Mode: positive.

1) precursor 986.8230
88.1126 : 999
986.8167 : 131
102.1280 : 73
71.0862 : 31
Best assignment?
By mass alone: 102.1280 C6H16N+, 88.1126 C5H14N+. No formula scored well. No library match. The spectrum may be mixed. Observed at 991 s. Collision energy 40.

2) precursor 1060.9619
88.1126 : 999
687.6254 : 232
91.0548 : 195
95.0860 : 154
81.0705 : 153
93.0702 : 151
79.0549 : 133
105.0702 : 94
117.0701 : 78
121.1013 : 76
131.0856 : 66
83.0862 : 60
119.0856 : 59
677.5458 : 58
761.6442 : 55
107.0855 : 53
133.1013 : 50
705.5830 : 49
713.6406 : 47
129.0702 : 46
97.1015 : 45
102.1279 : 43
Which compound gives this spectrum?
By mass alone: 95.0860 C7H11+, 91.0548 C7H7+, 88.1126 C5H14N+. Often a marker: 91.0548 (benzyl or tropylium); isomers are possible. No formula scored well. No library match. Observed at 1010 s. Collision energy 40.

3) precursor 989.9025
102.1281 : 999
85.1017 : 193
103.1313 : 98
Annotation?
By mass alone: 102.1281 C6H16N+, 85.1017 C6H13+. No formula scored well. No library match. The spectrum may be mixed. Observed at 999 s. Collision energy 40.

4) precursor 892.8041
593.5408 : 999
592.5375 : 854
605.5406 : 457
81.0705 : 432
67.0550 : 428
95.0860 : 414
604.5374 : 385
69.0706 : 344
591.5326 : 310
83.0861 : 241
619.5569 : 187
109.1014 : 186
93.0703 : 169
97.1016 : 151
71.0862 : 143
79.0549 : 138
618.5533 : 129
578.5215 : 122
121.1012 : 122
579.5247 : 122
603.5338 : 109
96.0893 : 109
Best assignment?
By mass alone: 95.0860 C7H11+, 81.0705 C6H9+, 67.0550 C5H7+. No formula scored well. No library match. The spectrum may be mixed. Observed at 991 s. Collision energy 40.

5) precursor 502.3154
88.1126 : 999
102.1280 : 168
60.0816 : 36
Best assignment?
Best ion formula, uncertain: C29H44NO6+. The call may need more than this one scan. Observed at 1004 s. Collision energy 40.

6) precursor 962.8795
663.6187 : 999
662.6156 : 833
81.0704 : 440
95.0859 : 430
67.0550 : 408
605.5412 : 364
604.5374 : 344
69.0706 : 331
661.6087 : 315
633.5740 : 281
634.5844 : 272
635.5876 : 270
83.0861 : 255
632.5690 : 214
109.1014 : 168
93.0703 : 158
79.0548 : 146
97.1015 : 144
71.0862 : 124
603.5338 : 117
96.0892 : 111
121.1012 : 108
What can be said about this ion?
By mass alone: 95.0859 C7H11+, 81.0704 C6H9+, 67.0550 C5H7+. No formula scored well. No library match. The spectrum may be mixed. Observed at 1026 s. Collision energy 40.

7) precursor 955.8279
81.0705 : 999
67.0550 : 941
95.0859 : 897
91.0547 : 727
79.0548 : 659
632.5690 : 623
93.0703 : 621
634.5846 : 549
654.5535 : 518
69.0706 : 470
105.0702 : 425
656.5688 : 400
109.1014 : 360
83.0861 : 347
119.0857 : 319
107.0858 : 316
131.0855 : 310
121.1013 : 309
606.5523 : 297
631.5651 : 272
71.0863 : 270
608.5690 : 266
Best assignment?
By mass alone: 95.0859 C7H11+, 81.0705 C6H9+, 67.0550 C5H7+. No formula scored well. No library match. The spectrum may be mixed. Observed at 992 s. Collision energy 40.

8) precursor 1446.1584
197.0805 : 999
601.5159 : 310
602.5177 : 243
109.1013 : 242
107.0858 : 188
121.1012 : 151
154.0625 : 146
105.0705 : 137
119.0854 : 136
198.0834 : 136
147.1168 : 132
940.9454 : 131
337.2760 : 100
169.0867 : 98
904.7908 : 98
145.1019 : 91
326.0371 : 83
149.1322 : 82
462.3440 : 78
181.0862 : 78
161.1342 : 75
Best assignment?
By mass alone: 121.1012 C9H13+, 109.1013 C8H13+, 107.0858 C8H11+. No formula scored well. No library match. Observed at 1008 s. Collision energy 40.

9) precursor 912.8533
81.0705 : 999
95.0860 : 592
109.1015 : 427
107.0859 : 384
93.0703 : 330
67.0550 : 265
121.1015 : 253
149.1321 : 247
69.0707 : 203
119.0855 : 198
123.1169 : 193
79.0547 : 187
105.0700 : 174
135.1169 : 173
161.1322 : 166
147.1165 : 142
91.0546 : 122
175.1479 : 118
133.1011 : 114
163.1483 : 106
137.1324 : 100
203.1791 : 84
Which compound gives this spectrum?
Fragments: 109.1015 C8H13+, 95.0860 C7H11+, 81.0705 C6H9+. Best ion formula, uncertain: C63H110NO2+. Observed at 1025 s. Collision energy 40.
Candidates for C63H106O2 [M+NH4]+, with the chance of each: 37% CCCCCCCCC=CCCCCCCCC(=O)OCC=C(C)CCC=C(C)CCC=C(C)CCC=C(C)CCC=C(C)CCC=C(C)CCC=C(C)CCC=C(C)CCC=C(C)C; 63% something else

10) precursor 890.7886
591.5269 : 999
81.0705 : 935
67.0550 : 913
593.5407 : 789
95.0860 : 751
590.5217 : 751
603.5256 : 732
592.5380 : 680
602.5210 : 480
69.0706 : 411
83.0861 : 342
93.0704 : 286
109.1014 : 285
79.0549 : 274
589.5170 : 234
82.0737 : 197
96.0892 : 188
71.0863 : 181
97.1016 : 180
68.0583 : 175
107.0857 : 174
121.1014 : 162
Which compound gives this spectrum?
By mass alone: 95.0860 C7H11+, 81.0705 C6H9+, 67.0550 C5H7+. No formula scored well. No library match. The spectrum may be mixed. Observed at 977 s. Collision energy 40.

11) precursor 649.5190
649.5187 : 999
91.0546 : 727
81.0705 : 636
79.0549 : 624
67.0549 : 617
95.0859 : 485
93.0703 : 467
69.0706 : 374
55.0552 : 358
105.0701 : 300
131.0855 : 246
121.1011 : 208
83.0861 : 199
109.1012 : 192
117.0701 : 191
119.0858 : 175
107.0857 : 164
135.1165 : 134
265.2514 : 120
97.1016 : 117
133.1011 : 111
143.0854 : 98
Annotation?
Peaks explained: 91.0546 C7H7+, 81.0705 C6H9+, 79.0549 C6H7+, 67.0549 C5H7+. Ion C43H69O4+, likely [M+H-H2O]+ of C43H70O5; structure open. Likely class: Glycerolipids. Observed at 975 s. Collision energy 40.

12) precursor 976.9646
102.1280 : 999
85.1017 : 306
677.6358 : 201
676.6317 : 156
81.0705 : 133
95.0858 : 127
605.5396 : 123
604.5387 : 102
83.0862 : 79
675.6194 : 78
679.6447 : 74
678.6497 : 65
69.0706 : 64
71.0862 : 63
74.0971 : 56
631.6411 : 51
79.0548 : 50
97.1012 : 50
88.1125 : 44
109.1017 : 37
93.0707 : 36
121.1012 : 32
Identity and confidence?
By mass alone: 102.1280 C6H16N+, 85.1017 C6H13+, 81.0705 C6H9+. No formula scored well. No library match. The spectrum may be mixed. Observed at 1036 s. Collision energy 40.

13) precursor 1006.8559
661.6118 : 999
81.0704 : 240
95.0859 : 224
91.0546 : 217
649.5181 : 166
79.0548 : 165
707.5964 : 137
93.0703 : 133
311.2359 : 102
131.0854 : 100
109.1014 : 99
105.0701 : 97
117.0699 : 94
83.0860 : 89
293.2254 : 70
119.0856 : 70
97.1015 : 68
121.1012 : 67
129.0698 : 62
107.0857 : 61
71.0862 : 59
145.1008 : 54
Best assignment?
By mass alone: 95.0859 C7H11+, 91.0546 C7H7+, 81.0704 C6H9+. Often a marker: 91.0546 (benzyl or tropylium); isomers are possible. No formula scored well. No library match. The spectrum may be mixed. Observed at 1003 s. Collision energy 40.

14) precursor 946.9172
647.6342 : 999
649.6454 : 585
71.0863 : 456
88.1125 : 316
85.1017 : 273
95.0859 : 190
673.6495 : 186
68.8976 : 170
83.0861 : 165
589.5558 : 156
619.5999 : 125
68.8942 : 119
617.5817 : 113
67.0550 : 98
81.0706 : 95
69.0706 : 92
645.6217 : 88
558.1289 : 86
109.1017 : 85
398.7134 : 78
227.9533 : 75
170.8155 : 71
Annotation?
Fragments: 647.6342 C43H83O3+, 85.1017 C6H13+, 71.0863 C5H11+. Best ion formula, uncertain: C61H120NO5+. Observed at 1048 s. Collision energy 40.

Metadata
Sample origin: Mus musculus
Mass spectrometer: Thermo Q Exactive Plus Orbitrap
Study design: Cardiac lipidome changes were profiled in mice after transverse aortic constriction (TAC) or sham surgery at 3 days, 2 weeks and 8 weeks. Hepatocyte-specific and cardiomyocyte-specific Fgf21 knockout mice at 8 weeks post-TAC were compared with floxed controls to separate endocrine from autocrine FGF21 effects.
Sample metadata: method: positive ion mode, reversed phase C18; material: heart; time: 3 days post-surgery; treatment: transverse aortic constriction; genotype: Fgf21 floxed control (wild type)
Title: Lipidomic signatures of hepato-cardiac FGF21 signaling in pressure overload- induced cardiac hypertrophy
